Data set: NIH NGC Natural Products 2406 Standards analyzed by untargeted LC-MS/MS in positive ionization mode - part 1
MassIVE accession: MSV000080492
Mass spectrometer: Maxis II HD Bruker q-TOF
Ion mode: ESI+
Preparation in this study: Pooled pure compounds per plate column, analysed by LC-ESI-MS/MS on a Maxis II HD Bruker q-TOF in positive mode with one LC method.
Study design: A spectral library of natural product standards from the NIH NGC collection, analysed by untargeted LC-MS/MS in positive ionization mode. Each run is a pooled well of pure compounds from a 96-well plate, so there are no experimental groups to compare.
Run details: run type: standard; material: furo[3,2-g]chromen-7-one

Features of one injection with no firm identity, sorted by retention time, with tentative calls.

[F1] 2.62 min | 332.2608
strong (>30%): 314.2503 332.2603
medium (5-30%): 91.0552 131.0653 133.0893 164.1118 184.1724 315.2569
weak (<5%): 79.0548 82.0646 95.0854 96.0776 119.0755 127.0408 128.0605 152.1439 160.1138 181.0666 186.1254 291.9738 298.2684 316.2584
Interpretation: Best ion formula, uncertain: C21H34NO2+.
Annotated peaks: 79.0548 C6H7+; 82.0646 C5H8N+; 91.0552 C7H7+; 95.0854 C7H11+; 152.1439 C10H18N+; 160.1138 C11H14N+; 314.2503 C21H32NO+ (H2O lost); 332.2603 C21H34NO2+ precursor

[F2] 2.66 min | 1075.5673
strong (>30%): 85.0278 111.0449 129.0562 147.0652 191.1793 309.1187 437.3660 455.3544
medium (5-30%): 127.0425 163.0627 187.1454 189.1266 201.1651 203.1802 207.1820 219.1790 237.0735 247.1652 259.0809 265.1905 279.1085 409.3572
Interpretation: Tentatively CC1OC(OC2C(OC3CCC4(C)C(CCC5(C)C4CC=C4C6CC(C)(CO)CCC6(C(=O)OC6OC(COC7OC(CO)C(O)C(O)C7O)C(O)C(O)C6O)CCC45C)C3(C)C)OCC(O)C2O)C(O)C(O)C1O or a related isomer (C53H86O22, [M+H]+). Likely class: Prenol lipids.
Possible structures for C53H86O22 [M+H]+ (probability): CC1OC(OC2C(OC3CCC4(C)C(CCC5(C)C4CC=C4C6CC(C)(CO)CCC6(C(=O)OC6OC(COC7OC(CO)C(O)C(O)C7O)C(O)C(O)C6O)CCC45C)C3(C)C)OCC(O)C2O)C(O)C(O)C1O (15%); CC1OC(OC2COC(OC3CCC4(C)C(CCC5(C)C4CC=C4C6CC(C)(C)CCC6(C(=O)OC6OC(CO)C(O)C(O)C6O)CCC45C)C3(C)CO)C(O)C2O)C(O)C(O)C1OC1OC(CO)C(O)C(O)C1O (5%); C=C(C)C1CCC2(C(=O)OC3OC(COC4OC(CO)C(OC5OC(C)C(O)C(O)C5O)C(O)C4O)C(O)C(O)C3O)CCC3(C)C(CCC4C5(C)CCC(OC6OCC(O)C(O)C6O)C(C)(CO)C5CCC43C)C12 (4%); none of these (76%)
Annotated peaks: 85.0278 C4H5O2+; 111.0449 C6H7O2+; 129.0562 C6H9O3+; 147.0652 C6H11O4+; 189.1266 C13H17O+; 191.1793 C14H23+; 201.1651 C15H21+; 203.1802 C15H23+; 237.0735 C12H13O5+; 259.0809 C11H15O7+; 279.1085 C11H19O8+; 309.1187 C12H21O9+; 437.3660 C27H49O4+; 455.3544 C30H47O3+

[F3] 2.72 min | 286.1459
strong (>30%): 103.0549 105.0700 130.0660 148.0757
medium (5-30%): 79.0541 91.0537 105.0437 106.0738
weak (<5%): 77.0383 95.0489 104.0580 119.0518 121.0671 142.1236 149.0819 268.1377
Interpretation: Ion C17H20NO3+, likely [M+H]+ of C17H19NO3; structure open.
Possible structures for C17H19NO3 [M+H]+ (probability): Secodemethylclausenamide, O=C(NCCc1ccccc1)C(O)C(O)c1ccccc1 (29%); none of these (71%)
Annotated peaks: 79.0541 C6H7+; 91.0537 C7H7+; 103.0549 C8H7+; 105.0700 C8H9+; 130.0660 C9H8N+; 148.0757 C9H10NO+

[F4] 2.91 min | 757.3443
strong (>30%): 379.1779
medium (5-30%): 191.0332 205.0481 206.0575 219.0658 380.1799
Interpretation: Best ion formula, uncertain: C40H53O14+. This ion alone may not settle the call.
Annotated peaks: 191.0332 C10H7O4+; 205.0481 C11H9O4+; 219.0658 C12H11O4+; 379.1779 C20H27O7+

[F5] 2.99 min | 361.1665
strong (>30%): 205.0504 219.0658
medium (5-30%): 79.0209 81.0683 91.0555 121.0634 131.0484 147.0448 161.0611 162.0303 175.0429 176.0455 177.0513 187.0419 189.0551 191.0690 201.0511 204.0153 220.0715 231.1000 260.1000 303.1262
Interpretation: The ion is C20H25O6+. Likely class: Coumarins and derivatives.
Possible structures for C20H26O7 [M+H-H2O]+ (probability): COc1cc2oc(=O)ccc2cc1C(OC(=O)CC(C)C)C(O)C(C)(C)O (30%); COc1cc2oc(=O)ccc2cc1C(O)C(OC(=O)CC(C)C)C(C)(C)O (3%); none of these (67%)
Annotated peaks: 81.0683 C6H9+; 91.0555 C7H7+; 121.0634 C8H9O+; 131.0484 C9H7O+; 147.0448 C9H7O2+; 161.0611 C10H9O2+; 189.0551 C11H9O3+; 191.0690 C11H11O3+; 205.0504 C11H9O4+; 219.0658 C12H11O4+; 231.1000 C14H15O3+; 303.1262 C17H19O5+ (C3H6O lost)

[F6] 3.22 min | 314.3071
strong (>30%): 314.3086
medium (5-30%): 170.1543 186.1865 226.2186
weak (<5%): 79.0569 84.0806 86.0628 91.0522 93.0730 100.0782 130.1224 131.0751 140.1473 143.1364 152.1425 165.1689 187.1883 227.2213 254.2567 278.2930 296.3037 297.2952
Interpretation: Best ion formula, uncertain: C19H40NO2+.
Annotated peaks: 84.0806 C5H10N+; 130.1224 C7H16NO+; 152.1425 C10H18N+; 170.1543 C10H20NO+; 186.1865 C11H24NO+; 226.2186 C14H28NO+ (C5H12O lost); 314.3086 C19H40NO2+ precursor

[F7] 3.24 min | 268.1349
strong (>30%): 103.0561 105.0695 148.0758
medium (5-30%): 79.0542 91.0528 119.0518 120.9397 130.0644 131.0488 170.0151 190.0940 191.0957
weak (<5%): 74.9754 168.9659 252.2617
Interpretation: Ion C17H18NO2+, likely [M+H]+ of C17H17NO2; structure open.
Annotated peaks: 79.0542 C6H7+; 91.0528 C7H7+; 103.0561 C8H7+; 105.0695 C8H9+; 130.0644 C9H8N+; 131.0488 C9H7O+; 148.0758 C9H10NO+

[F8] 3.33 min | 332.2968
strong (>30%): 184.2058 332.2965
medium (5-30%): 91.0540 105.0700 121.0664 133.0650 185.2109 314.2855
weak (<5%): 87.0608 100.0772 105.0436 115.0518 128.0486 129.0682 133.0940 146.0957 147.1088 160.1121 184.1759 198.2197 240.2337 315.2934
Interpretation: Ion C22H38NO+, likely [M+H]+ of C22H37NO; structure open.
Possible structures for C22H37NO [M+H]+ (probability): CCCCCCCCCCC1CC(O)C(Cc2ccccc2)N1C (in silico) (19%); none of these (81%)
Annotated peaks: 91.0540 C7H7+; 100.0772 C5H10NO+; 105.0700 C8H9+; 121.0664 C8H9O+; 129.0682 C10H9+; 133.0650 C9H9O+; 146.0957 C10H12N+; 160.1121 C11H14N+; 184.2058 C12H26N+; 198.2197 C13H28N+; 240.2337 C15H30NO+ (C7H8 lost); 314.2855 C22H36N+ (H2O lost); 332.2965 C22H38NO+ precursor

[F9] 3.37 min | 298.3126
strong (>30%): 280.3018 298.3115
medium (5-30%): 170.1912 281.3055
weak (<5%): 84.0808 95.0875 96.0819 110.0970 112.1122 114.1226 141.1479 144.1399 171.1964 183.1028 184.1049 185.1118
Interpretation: Ion C19H40NO+, likely [M+H]+ of C19H39NO; structure open.
Annotated peaks: 96.0819 C6H10N+; 110.0970 C7H12N+; 112.1122 C7H14N+; 170.1912 C11H24N+; 280.3018 C19H38N+ (H2O lost); 298.3115 C19H40NO+ precursor

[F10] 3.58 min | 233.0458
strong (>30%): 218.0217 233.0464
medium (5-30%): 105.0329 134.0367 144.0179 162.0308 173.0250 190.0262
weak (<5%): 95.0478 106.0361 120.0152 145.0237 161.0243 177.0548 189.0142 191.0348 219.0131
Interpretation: Best ion formula, uncertain: C12H9O5+.
Possible structures for C12H8O5 [M+H]+ (probability): 5-Hydroxyxanthotoxin, COc1c2occc2c(O)c2ccc(=O)oc12 (13%); 8-Hydroxybergapten, COc1c2ccoc2c(O)c2oc(=O)ccc12 (13%); 5-hydroxy-4-methoxyfuro[3,2-g]chromen-7-one, COc1c2ccoc2cc2oc(=O)cc(O)c12 (4%); none of these (70%)
Annotated peaks: 105.0329 C7H5O+; 191.0348 C10H7O4+ (C2H2O lost); 233.0464 C12H9O5+ precursor

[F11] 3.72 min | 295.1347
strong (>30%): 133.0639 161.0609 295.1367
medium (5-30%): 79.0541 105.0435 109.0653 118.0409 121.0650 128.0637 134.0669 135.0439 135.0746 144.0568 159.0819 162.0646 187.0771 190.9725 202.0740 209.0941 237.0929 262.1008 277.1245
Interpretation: Likely 1,5-bis(4-methoxyphenyl)penta-1,4-dien-3-one, COc1ccc(C=CC(=O)C=Cc2ccc(OC)cc2)cc1 (C19H18O3, [M+H]+). Likely class: Cinnamic acids and derivatives.
Possible structures for C19H18O3 [M+H]+ (probability): 1,5-bis(4-methoxyphenyl)penta-1,4-dien-3-one, COc1ccc(C=CC(=O)C=Cc2ccc(OC)cc2)cc1 (89%); none of these (11%)
Annotated peaks: 79.0541 C6H7+; 109.0653 C7H9O+ from *c1ccc(OC)cc1; 121.0650 C8H9O+; 133.0639 C9H9O+ from *C=Cc1ccc(OC)cc1; 135.0439 C8H7O2+; 159.0819 C11H11O+; 161.0609 C10H9O2+ from *C(=O)C=Cc1ccc(OC)cc1; 187.0771 C12H11O2+ from *C=CC(=O)C=Cc1ccc(OC)cc1; 209.0941 C15H13O+ (C4H6O2 lost); 237.0929 C16H13O2+ (C3H6O lost); 277.1245 C19H17O2+ (H2O lost)

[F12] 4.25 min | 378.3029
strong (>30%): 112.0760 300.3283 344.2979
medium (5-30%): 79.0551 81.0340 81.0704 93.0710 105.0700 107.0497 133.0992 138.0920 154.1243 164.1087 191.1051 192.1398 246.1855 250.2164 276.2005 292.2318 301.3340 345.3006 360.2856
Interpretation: Best ion formula, uncertain: C23H40NO3+. A better scan would help confirm this.

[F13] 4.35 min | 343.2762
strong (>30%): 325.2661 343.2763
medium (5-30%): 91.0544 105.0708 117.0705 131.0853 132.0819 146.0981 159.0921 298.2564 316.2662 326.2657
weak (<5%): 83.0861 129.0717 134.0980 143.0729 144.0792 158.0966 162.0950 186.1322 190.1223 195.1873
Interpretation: Best ion formula, uncertain: C22H35N2O+.
Annotated peaks: 83.0861 C6H11+; 91.0544 C7H7+; 105.0708 C8H9+; 117.0705 C9H9+; 129.0717 C10H9+; 131.0853 C10H11+; 132.0819 C9H10N+; 134.0980 C9H12N+; 146.0981 C10H12N+; 159.0921 C10H11N2+; 298.2564 C21H32N+ (CH3NO lost); 316.2662 C21H34NO+ (HCN lost); 325.2661 C22H33N2+ (H2O lost); 343.2763 C22H35N2O+ precursor
